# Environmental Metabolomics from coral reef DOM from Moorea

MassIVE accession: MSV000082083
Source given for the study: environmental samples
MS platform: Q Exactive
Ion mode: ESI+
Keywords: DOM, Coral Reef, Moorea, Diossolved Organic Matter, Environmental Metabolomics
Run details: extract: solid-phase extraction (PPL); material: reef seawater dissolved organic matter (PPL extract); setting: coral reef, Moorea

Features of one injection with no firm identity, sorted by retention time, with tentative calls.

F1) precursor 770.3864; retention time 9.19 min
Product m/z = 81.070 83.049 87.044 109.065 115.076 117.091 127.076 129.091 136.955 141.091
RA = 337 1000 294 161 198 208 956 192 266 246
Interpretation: By mass alone: 141.091 C8H13O2+, 129.091 C7H13O2+, 127.076 C7H11O2+, 117.091 C6H13O2+, 115.076 C6H11O2+, 109.065 C7H9O+, 87.044 C4H7O2+, 83.049 C5H7O+, 81.070 C6H9+. No confident formula. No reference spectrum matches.

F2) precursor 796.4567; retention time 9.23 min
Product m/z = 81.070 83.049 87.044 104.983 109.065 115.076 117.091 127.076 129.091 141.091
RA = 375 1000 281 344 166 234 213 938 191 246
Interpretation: By mass alone: 141.091 C8H13O2+, 129.091 C7H13O2+, 127.076 C7H11O2+, 117.091 C6H13O2+, 115.076 C6H11O2+, 109.065 C7H9O+, 87.044 C4H7O2+, 83.049 C5H7O+, 81.070 C6H9+. No confident formula. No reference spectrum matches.

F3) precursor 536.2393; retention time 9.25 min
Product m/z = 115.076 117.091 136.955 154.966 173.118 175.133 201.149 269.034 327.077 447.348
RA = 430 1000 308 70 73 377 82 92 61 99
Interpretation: By mass alone: 173.118 C9H17O3+, 117.091 C6H13O2+, 115.076 C6H11O2+. No confident formula. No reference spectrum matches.

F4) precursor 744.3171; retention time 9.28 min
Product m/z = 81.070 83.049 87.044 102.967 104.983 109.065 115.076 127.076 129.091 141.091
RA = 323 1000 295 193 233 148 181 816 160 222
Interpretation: By mass alone: 141.091 C8H13O2+, 129.091 C7H13O2+, 127.076 C7H11O2+, 115.076 C6H11O2+, 109.065 C7H9O+, 87.044 C4H7O2+, 83.049 C5H7O+, 81.070 C6H9+. No confident formula. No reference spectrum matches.

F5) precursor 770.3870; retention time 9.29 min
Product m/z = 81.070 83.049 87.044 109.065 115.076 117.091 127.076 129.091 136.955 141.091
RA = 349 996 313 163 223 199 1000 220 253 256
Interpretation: By mass alone: 141.091 C8H13O2+, 129.091 C7H13O2+, 127.076 C7H11O2+, 117.091 C6H13O2+, 115.076 C6H11O2+, 109.065 C7H9O+, 87.044 C4H7O2+, 83.049 C5H7O+, 81.070 C6H9+. No confident formula. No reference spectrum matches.

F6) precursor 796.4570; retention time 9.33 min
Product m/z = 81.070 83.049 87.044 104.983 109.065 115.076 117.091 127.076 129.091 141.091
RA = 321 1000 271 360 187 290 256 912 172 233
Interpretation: By mass alone: 141.091 C8H13O2+, 129.091 C7H13O2+, 127.076 C7H11O2+, 117.091 C6H13O2+, 115.076 C6H11O2+, 109.065 C7H9O+, 87.044 C4H7O2+, 83.049 C5H7O+, 81.070 C6H9+. No confident formula. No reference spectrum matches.

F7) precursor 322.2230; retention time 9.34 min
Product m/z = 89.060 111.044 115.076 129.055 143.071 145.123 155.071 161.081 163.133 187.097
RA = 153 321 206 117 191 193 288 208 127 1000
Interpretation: Composition C15H32NO6+; not identified further.
Peak assignments: m/z 89.060 C4H9O2+; m/z 111.044 C6H7O2+; m/z 115.076 C6H11O2+; m/z 129.055 C6H9O3+; m/z 143.071 C7H11O3+; m/z 145.123 C8H17O2+; m/z 155.071 C8H11O3+; m/z 161.081 C7H13O4+; m/z 163.133 C8H19O3+

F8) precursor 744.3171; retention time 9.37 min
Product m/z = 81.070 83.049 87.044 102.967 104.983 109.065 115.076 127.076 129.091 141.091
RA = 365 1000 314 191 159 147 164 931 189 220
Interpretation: By mass alone: 141.091 C8H13O2+, 129.091 C7H13O2+, 127.076 C7H11O2+, 115.076 C6H11O2+, 109.065 C7H9O+, 87.044 C4H7O2+, 83.049 C5H7O+, 81.070 C6H9+. No confident formula. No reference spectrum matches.

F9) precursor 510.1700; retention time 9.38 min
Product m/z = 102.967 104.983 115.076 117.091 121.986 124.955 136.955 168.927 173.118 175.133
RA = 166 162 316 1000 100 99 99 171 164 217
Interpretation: By mass alone: 173.118 C9H17O3+, 117.091 C6H13O2+, 115.076 C6H11O2+. No confident formula. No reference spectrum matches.

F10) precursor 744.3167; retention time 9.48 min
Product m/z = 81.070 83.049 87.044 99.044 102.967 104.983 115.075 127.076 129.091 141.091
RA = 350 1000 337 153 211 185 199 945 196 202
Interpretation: By mass alone: 141.091 C8H13O2+, 129.091 C7H13O2+, 127.076 C7H11O2+, 115.075 C6H11O2+, 99.044 C5H7O2+, 87.044 C4H7O2+, 83.049 C5H7O+, 81.070 C6H9+. No confident formula. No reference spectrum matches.

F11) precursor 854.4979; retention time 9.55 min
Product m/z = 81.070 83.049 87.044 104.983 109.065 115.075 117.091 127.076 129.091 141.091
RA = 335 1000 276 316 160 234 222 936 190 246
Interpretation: By mass alone: 141.091 C8H13O2+, 129.091 C7H13O2+, 127.076 C7H11O2+, 117.091 C6H13O2+, 115.075 C6H11O2+, 109.065 C7H9O+, 87.044 C4H7O2+, 83.049 C5H7O+, 81.070 C6H9+. No confident formula. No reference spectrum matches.

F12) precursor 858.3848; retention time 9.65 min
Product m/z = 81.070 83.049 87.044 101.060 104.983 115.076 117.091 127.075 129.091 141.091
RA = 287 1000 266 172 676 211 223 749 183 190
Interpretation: By mass alone: 141.091 C8H13O2+, 129.091 C7H13O2+, 127.075 C7H11O2+, 117.091 C6H13O2+, 115.076 C6H11O2+, 101.060 C5H9O2+, 87.044 C4H7O2+, 83.049 C5H7O+, 81.070 C6H9+. No confident formula. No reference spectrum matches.

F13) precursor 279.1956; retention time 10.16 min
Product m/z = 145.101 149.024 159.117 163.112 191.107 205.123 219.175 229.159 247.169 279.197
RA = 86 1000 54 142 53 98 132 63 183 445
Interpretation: Composition C17H27O3+; not identified further.

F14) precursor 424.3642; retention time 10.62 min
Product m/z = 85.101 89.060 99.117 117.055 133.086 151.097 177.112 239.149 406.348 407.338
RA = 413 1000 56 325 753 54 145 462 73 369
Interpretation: [M+NH4]+ of C22H46O6; probably Laureth-5, CCCCCCCCCCCCOCCOCCOCCOCCOCCO or a near isomer. Class: Organooxygen compounds.
Candidates for C22H46O6 [M+NH4]+, with the chance of each: Laureth-5, CCCCCCCCCCCCOCCOCCOCCOCCOCCO (80%); something else (20%)
Peak assignments: m/z 85.101 C6H13+; m/z 99.117 C7H15+; m/z 117.055 C5H9O3+; m/z 151.097 C6H15O4+; m/z 239.149 C10H23O6+; m/z 407.338 C22H47O6+ (NH3 lost)

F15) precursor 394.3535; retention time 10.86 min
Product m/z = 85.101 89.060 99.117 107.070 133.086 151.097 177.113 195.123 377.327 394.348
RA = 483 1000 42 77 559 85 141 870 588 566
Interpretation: Precursor loses NH3 to 377.327. By mass alone: 151.097 C6H15O4+, 133.086 C6H13O3+, 107.070 C4H11O3+, 89.060 C4H9O2+, 85.101 C6H13+. No confident formula. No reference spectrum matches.

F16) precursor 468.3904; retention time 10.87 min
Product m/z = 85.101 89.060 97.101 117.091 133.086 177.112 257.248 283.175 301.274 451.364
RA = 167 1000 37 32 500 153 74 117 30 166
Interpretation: Ion C24H54NO7+, likely [M+NH4]+ of C24H50O7; structure open. Class: Organooxygen compounds.
Candidates for C24H50O7 [M+NH4]+, with the chance of each: Hexaethylene glycol monododecyl ether, CCCCCCCCCCCCOCCOCCOCCOCCOCCOCCO (38%); CCCCCCCCCCC(C)OCCOCCOCCOCCOCCOCCO (in silico) (5%); something else (57%)
Peak assignments: m/z 85.101 C6H13+; m/z 257.248 C16H33O2+; m/z 283.175 C12H27O7+; m/z 451.364 C24H51O7+ (NH3 lost)

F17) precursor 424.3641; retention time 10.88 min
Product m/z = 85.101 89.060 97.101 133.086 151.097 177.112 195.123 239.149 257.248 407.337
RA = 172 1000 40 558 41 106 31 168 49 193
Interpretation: [M+NH4]+ of C22H46O6; probably Laureth-5, CCCCCCCCCCCCOCCOCCOCCOCCOCCO or a near isomer. Class: Organooxygen compounds.
Candidates for C22H46O6 [M+NH4]+, with the chance of each: Laureth-5, CCCCCCCCCCCCOCCOCCOCCOCCOCCO (82%); something else (18%)
Peak assignments: m/z 85.101 C6H13+; m/z 97.101 C7H13+; m/z 151.097 C6H15O4+; m/z 239.149 C10H23O6+; m/z 407.337 C22H47O6+ (NH3 lost)

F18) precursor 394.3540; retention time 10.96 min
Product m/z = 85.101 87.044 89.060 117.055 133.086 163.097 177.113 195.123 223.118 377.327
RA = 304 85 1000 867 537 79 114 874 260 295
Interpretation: Precursor loses NH3 to 377.327. By mass alone: 133.086 C6H13O3+, 117.055 C5H9O3+, 89.060 C4H9O2+, 87.044 C4H7O2+, 85.101 C6H13+. No confident formula. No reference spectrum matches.

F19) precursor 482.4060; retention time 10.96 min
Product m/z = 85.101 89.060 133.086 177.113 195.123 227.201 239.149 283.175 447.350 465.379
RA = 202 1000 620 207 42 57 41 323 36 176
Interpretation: Ion C25H56NO7+, likely [M+NH4]+ of C25H52O7; structure open. Class: Organooxygen compounds.
Candidates for C25H52O7 [M+NH4]+, with the chance of each: CCCCCCCCCCCCCOCCOCCOCCOCCOCCOCCO (27%); CCCCCCCCCCCC(C)OCCOCCOCCOCCOCCOCCO (in silico) (8%); something else (65%)
Peak assignments: m/z 85.101 C6H13+; m/z 195.123 C8H19O5+; m/z 227.201 C14H27O2+; m/z 239.149 C10H23O6+; m/z 283.175 C12H27O7+; m/z 465.379 C25H53O7+ (NH3 lost)

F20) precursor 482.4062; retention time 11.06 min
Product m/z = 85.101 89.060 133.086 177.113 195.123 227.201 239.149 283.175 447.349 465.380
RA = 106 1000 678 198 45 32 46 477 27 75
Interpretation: Ion C25H56NO7+, likely [M+NH4]+ of C25H52O7; structure open. Class: Organooxygen compounds.
Candidates for C25H52O7 [M+NH4]+, with the chance of each: CCCCCCCCCCCCCOCCOCCOCCOCCOCCOCCO (27%); CCCCCCCCCCCC(C)OCCOCCOCCOCCOCCOCCO (in silico) (8%); something else (65%)
Peak assignments: m/z 85.101 C6H13+; m/z 195.123 C8H19O5+; m/z 239.149 C10H23O6+; m/z 283.175 C12H27O7+; m/z 465.380 C25H53O7+ (NH3 lost)

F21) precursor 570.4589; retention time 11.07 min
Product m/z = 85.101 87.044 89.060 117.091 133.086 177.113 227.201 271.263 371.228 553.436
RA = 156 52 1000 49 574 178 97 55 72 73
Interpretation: [M+NH4]+ of C29H60O9; a weak lead is CCCCCCCCCCCCCOCCOCCOCCOCCOCCOCCOCCOCCO or something close to it. Class: Organooxygen compounds.
Candidates for C29H60O9 [M+NH4]+, with the chance of each: CCCCCCCCCCCCCOCCOCCOCCOCCOCCOCCOCCOCCO (41%); CC(C)CCCCCCCCCCOCCOCCOCCOCCOCCOCCOCCOCCO (10%); something else (49%)
Peak assignments: m/z 85.101 C6H13+; m/z 87.044 C4H7O2+; m/z 89.060 C4H9O2+; m/z 117.091 C6H13O2+; m/z 133.086 C6H13O3+; m/z 177.113 C8H17O4+; m/z 227.201 C14H27O2+; m/z 271.263 C17H35O2+; m/z 371.228 C16H35O9+

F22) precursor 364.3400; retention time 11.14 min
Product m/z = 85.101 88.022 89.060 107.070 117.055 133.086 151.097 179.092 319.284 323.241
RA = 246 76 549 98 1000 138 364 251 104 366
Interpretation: By mass alone: 151.097 C6H15O4+, 133.086 C6H13O3+, 117.055 C5H9O3+, 107.070 C4H11O3+, 89.060 C4H9O2+, 85.101 C6H13+. No confident formula. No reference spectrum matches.

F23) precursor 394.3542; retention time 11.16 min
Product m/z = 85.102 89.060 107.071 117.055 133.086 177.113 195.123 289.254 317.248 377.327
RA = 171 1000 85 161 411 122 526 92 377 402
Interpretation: Precursor loses NH3 to 377.327. By mass alone: 133.086 C6H13O3+, 117.055 C5H9O3+, 107.071 C4H11O3+, 89.060 C4H9O2+, 85.102 C6H13+. No confident formula. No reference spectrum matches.

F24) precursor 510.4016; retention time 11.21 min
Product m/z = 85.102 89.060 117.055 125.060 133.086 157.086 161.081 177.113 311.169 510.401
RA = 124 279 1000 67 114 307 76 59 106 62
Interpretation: [M+NH4]+ of C26H52O8; a weak lead is CCCCCCCCCCCCCOCCOCCOCCOCCOCCOCC(=O)OC or something close to it. Class: Carboxylic acids and derivatives.
Candidates for C26H52O8 [M+NH4]+, with the chance of each: CCCCCCCCCCCCCOCCOCCOCCOCCOCCOCC(=O)OC (57%); CCCCCCCCCCCCCOCCOCCOCCOCCOCCOCCC(=O)O (7%); something else (36%)
Peak assignments: m/z 85.102 C6H13+; m/z 89.060 C4H9O2+; m/z 117.055 C5H9O3+; m/z 125.060 C7H9O2+; m/z 133.086 C6H13O3+; m/z 157.086 C8H13O3+; m/z 161.081 C7H13O4+; m/z 177.113 C8H17O4+; m/z 311.169 C13H27O8+; m/z 510.401 precursor

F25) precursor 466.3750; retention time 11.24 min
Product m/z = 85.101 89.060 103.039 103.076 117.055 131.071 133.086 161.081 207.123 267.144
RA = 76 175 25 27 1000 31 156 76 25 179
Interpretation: [M+NH4]+ of C24H48O7; a weak lead is CCCCCCCCCCCCCOCCOCCOCCOCCOCC(=O)OC or something close to it.
Candidates for C24H48O7 [M+NH4]+, with the chance of each: CCCCCCCCCCCCCOCCOCCOCCOCCOCC(=O)OC (62%); something else (38%)
Peak assignments: m/z 85.101 C6H13+; m/z 117.055 C5H9O3+; m/z 161.081 C7H13O4+; m/z 267.144 C11H23O7+

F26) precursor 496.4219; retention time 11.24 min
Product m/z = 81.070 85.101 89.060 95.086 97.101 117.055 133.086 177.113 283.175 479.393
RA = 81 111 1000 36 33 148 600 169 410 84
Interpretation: Ion C26H58NO7+, likely [M+NH4]+ of C26H54O7; structure open.
Candidates for C26H54O7 [M+NH4]+, with the chance of each: 3,6,9,12,15,18-Hexaoxadotriacontan-1-ol, CCCCCCCCCCCCCCOCCOCCOCCOCCOCCOCCO (30%); CCCCCCCCCCCCC(C)OCCOCCOCCOCCOCCOCCO (in silico) (7%); something else (63%)
Peak assignments: m/z 81.070 C6H9+; m/z 85.101 C6H13+; m/z 117.055 C5H9O3+; m/z 283.175 C12H27O7+; m/z 479.393 C26H55O7+ (NH3 lost)

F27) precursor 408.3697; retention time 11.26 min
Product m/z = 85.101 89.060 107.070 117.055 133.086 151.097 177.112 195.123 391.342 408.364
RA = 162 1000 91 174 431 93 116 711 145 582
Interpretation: Precursor loses NH3 to 391.342. By mass alone: 133.086 C6H13O3+, 117.055 C5H9O3+, 107.070 C4H11O3+, 89.060 C4H9O2+, 85.101 C6H13+. No confident formula. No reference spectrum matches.

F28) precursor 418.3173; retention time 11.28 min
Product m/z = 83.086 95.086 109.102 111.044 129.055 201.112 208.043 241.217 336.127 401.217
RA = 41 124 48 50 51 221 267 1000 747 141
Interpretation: Ion C22H44NO6+, likely [M+NH4]+ of C22H40O6; structure open. A better scan would help confirm this.
Peak assignments: m/z 83.086 C6H11+; m/z 95.086 C7H11+; m/z 109.102 C8H13+; m/z 111.044 C6H7O2+; m/z 129.055 C6H9O3+; m/z 201.112 C10H17O4+; m/z 241.217 C15H29O2+

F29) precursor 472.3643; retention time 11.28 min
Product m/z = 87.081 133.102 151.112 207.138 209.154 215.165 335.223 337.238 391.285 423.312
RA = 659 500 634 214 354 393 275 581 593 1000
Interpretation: Ion formula probably C26H50NO6+.
Peak assignments: m/z 87.081 C5H11O+; m/z 133.102 C10H13+; m/z 151.112 C10H15O+; m/z 207.138 C13H19O2+; m/z 209.154 C13H21O2+; m/z 215.165 C12H23O3+; m/z 391.285 C24H39O4+ (C2H11NO2 lost); m/z 423.312 C25H43O5+ (CH7NO lost)

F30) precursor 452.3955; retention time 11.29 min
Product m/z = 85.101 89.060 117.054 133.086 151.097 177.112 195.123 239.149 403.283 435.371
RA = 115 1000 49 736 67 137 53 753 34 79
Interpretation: [M+NH4]+ of C24H50O6; probably CCCCCCCCCCCCCCOCCOCCOCCOCCOCCO or a near isomer. Class: Organooxygen compounds.
Candidates for C24H50O6 [M+NH4]+, with the chance of each: CCCCCCCCCCCCCCOCCOCCOCCOCCOCCO (74%); something else (26%)
Peak assignments: m/z 85.101 C6H13+; m/z 117.054 C5H9O3+; m/z 151.097 C6H15O4+; m/z 195.123 C8H19O5+; m/z 239.149 C10H23O6+; m/z 435.371 C24H51O6+ (NH3 lost)
